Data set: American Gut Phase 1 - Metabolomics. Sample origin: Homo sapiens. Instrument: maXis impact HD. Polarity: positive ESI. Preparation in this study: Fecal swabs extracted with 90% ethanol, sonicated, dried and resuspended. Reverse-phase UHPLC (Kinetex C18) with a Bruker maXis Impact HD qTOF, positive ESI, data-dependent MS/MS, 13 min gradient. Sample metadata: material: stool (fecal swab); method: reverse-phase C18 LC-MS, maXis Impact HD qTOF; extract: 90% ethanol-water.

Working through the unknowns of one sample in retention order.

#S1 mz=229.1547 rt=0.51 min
# ≤ 10 %
114.0546 [C5H8NO2+] 124.0746 [C7H10NO+] 143.0892 170.0795
# 10–40 %
142.0858 [C7H12NO2+ (loss of C4H9NO)]
# > 40 %
229.1543 [C11H21N2O3+ (precursor)]
ID: [M+H]+ of C11H20N2O3, probably Tmap, CC(C(=O)N1CCCC1C(=O)[O-])[N+](C)(C)C. Estimated probability 0.72.
Structure candidates for C11H20N2O3 [M+H]+, most likely first: Tmap, CC(C(=O)N1CCCC1C(=O)[O-])[N+](C)(C)C, p=72%; other, p=28%

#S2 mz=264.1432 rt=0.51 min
# ≤ 10 %
110.0680 129.0656 158.1210 178.0577 182.1172 [C10H16NO2+ (loss of CH6O4)] 183.1175 187.0249 228.1042
# 10–40 %
86.0967 [C5H12N+] 131.0560 166.0614 [C9H10O3+•] 186.1097 201.1298 204.0822 219.1357 247.1339
# > 40 %
200.1273 [C10H18NO3+ (loss of CH2O2 + H2O)] 246.1339 [C11H20NO5+ (loss of H2O)]
ID: Likely formula C11H21NO6 ([M+H]+, ion C11H22NO6+). A better scan would help confirm this. Estimated probability 0.92.
Structure candidates for C11H21NO6 [M+H]+, most likely first: CC(C)CC(NCC(=O)C(O)C(O)CO)C(=O)O, p=17%; CC(C)CC(NCC1(O)OCC(O)C1O)C(=O)O (in silico), p=5%; other, p=78%

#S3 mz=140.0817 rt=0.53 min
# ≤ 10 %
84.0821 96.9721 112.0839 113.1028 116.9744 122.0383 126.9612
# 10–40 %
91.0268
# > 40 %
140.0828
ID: Tentative composition C6H10N3O+.

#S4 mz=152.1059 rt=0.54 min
# ≤ 10 %
76.0403 85.0825 90.0640 114.0636 122.0659 123.0919 133.0356 136.0370 146.0220
# 10–40 %
89.0592
# > 40 %
121.0647 [C8H9O+ (loss of CH5N)] 152.1077 [C9H14NO+ (precursor)]
ID: Composition C9H14NO+; not identified further. A better scan would help confirm this. Estimated probability 0.97.

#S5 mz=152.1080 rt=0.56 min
# ≤ 10 %
89.0513 103.0497 105.0461 110.0077 119.9614 120.0752 130.0148 134.0995 146.9949
# 10–40 %
128.0192 146.0373 152.1055 [C9H14NO+ (precursor)]
# > 40 %
121.0642 [C8H9O+ (loss of CH5N)]
ID: Composition C9H14NO+; not identified further. A better scan would help confirm this. Estimated probability 0.95.

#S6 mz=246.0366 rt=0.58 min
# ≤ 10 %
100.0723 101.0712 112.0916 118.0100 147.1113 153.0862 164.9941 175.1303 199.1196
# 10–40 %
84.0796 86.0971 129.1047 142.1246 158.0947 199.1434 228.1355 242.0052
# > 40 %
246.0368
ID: Composition C10H9NNaO5+; not identified further. Another ion of the same compound would help confirm this.

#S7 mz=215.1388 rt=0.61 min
# ≤ 10 %
84.0812 [C5H10N+] 112.0767 140.0735 147.1137 148.9937 149.9591 156.0753 156.9753 159.0854 161.0525 168.1105 170.1398 179.1011 196.1089 212.9820
# 10–40 %
154.1201
# > 40 %
116.0699 [C5H10NO2+ (loss of C5H9NO)] 215.1386 [C10H19N2O3+ (precursor)]
ID: Likely formula C10H18N2O3 ([M+H]+, ion C10H19N2O3+). Estimated probability 0.78.

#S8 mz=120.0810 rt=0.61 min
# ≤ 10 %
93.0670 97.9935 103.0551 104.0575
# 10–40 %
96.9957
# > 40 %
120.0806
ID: Tentative composition C8H10N+.

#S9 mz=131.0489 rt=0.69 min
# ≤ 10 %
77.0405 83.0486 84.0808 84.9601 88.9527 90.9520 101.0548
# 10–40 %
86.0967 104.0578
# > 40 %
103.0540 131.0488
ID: Neutral losses: CO to 103.0540. By mass alone: 103.0540 C8H7+. No formula scored well. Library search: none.

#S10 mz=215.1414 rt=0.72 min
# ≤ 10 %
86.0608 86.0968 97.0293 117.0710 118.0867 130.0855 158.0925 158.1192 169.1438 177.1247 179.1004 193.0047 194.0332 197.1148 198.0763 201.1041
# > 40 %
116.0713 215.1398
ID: By mass alone: 116.0713 C5H10NO2+. No formula scored well. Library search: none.

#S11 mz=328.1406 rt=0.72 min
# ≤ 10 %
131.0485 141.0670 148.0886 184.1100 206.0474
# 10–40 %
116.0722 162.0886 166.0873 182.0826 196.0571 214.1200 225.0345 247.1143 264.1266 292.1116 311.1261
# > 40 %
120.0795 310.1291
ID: Composition C15H22NO7+; not identified further. A better scan would help confirm this.

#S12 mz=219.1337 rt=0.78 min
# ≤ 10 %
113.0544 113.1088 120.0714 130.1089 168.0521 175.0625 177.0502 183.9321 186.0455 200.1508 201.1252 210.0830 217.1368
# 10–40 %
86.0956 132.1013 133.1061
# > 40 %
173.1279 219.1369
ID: Neutral losses: CH2O2 to 173.1279. Formula candidates: C9H19N2O4+ (score 0.86, explains 36%). The first would be C9H18N2O4 as [M+H]+. If C9H19N2O4+: peaks explained: 173.1279 C8H17N2O2+, 132.1013 C6H14NO2+, 86.0956 C5H12N+. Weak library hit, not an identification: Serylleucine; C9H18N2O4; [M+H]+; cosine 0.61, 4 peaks.

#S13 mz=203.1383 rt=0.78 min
# ≤ 10 %
81.0702 [C6H9+] 84.0811 [C5H10N+] 99.0775 102.0442 114.0702 114.0922 147.1146 156.1391 170.9868 179.9683 193.0368
# 10–40 %
120.0791 141.1050 157.1414 173.1252
# > 40 %
86.0954 [C5H12N+] 132.1021 [C6H14NO2+ (loss of C3H5NO)] 203.1406 [C9H19N2O3+ (precursor)]
ID: Likely formula C9H18N2O3 ([M+H]+, ion C9H19N2O3+). Estimated probability 0.89.
Structure candidates for C9H18N2O3 [M+H]+, most likely first: Ala-Leu, CC(C)CC(NC(=O)C(C)N)C(=O)O, p=29%; Ala-Ile, CCC(C)C(NC(=O)C(C)N)C(=O)O, p=14%; H-Beta-Ala-Leu-OH, CC(C)CC(NC(=O)CCN)C(=O)O, p=14%; other, p=43%

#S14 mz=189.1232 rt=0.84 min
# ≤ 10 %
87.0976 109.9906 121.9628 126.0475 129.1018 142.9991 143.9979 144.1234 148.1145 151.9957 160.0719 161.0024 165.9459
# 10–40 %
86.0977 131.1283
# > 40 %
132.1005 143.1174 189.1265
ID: Neutral losses: CH2O2 to 143.1174. By mass alone: 131.1283 C5H15N4+. No formula scored well. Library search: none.

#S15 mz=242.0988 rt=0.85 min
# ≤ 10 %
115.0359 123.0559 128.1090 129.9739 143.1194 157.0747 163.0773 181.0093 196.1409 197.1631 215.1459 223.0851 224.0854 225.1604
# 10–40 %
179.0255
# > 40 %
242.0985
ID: Composition C9H17NNaO5+; not identified further. Another ion of the same compound would help confirm this.
